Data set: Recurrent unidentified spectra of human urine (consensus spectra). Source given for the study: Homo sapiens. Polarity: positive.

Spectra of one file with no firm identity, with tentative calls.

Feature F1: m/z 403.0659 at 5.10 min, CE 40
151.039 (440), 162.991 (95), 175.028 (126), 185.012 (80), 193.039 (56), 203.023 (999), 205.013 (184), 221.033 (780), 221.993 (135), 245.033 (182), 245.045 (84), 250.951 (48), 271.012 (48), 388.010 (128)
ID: Reads as metal adduct ion. Confidence 0.52.

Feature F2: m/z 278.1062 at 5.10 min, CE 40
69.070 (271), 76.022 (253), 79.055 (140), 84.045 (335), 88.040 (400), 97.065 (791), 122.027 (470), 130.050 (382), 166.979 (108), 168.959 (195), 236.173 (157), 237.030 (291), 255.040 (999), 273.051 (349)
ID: Ion C11H20NO5S+, likely [M+H]+ of C11H19NO5S; structure open. Class: Carboxylic acids and derivatives. Confidence 0.89.
Assigned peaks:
130.050 = C5H8NO3+
122.027 = C3H8NO2S+
97.065 = C6H9O+
88.040 = C3H6NO2+
84.045 = C4H6NO+
79.055 = C6H7+
76.022 = C2H6NS+
69.070 = C5H9+

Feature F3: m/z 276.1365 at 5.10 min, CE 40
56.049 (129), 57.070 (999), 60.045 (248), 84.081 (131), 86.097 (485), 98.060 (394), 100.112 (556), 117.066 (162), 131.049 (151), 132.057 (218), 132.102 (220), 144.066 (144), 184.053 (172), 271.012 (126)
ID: Fragments with one fitting formula: 144.066 C6H10NO3+, 132.102 C6H14NO2+, 117.066 C4H9N2O2+, 100.112 C6H14N+, 98.060 C5H8NO+, 86.097 C5H12N+, 84.081 C5H10N+, 60.045 C2H6NO+, 57.070 C4H9+, 56.049 C3H6N+. Candidate ion formulas, none certain: C12H23NO4P+, score 0.19. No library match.
